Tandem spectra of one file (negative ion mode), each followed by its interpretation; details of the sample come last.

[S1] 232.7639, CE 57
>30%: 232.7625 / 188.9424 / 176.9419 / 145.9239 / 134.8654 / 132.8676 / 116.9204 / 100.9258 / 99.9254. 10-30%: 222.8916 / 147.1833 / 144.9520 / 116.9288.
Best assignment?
Reads as inorganic or metal-containing ion. Estimated probability 0.80. Observed at 62 s.

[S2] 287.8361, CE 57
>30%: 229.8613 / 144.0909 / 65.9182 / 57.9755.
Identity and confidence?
Reads as inorganic or metal-containing ion. Estimated probability 0.65. Observed at 67 s.

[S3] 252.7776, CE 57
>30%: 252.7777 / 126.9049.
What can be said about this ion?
Reads as inorganic or metal-containing ion. Estimated probability 0.65. Observed at 77 s.

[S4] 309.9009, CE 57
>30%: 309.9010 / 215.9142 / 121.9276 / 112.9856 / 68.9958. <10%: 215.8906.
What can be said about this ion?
Reads as inorganic or metal-containing ion. Estimated probability 0.80. Observed at 79 s.

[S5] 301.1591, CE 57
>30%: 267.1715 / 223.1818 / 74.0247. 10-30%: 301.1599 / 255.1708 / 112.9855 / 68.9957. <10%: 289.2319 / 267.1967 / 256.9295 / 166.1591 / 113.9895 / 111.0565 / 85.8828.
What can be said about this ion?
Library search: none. Ranked ion formulas (unconfirmed): C14H25N2O3S- (score 0.81, explains 64%). Top candidate: [M-H]- of C14H26N2O3S. Assuming C14H25N2O3S-: fragment formulas: 267.1715 C14H23N2O3-, 255.1708 C13H23N2O3-, 223.1818 C13H23N2O-, 74.0247 C2H4NO2-. Neutral losses: H2S to 267.1715. Observed at 81 s.

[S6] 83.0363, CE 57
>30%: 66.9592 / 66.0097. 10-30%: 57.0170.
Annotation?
Ion C2H3N4-, likely [M-H]- of C2H4N4; structure open. The spectrum may be mixed. Observed at 90 s.

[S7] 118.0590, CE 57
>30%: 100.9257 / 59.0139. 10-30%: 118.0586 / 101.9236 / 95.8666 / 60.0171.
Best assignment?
Best ion formula, uncertain: C5H9O3-. The selected precursor is its M+1 isotope peak. Observed at 94 s.

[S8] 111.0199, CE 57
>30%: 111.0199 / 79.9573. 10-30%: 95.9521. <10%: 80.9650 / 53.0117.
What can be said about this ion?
Reads as inorganic or metal-containing ion. Estimated probability 0.80. Observed at 126 s.

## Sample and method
Organism or sample type: Homo sapiens
Instrument: Thermo Q Exactive HF hybrid Orbitrap
Treatment: mock infection (DMEM only)
Material: A549 cells
Strain: A549
Time: 4 days
Run details: genotype: Human
Dataset: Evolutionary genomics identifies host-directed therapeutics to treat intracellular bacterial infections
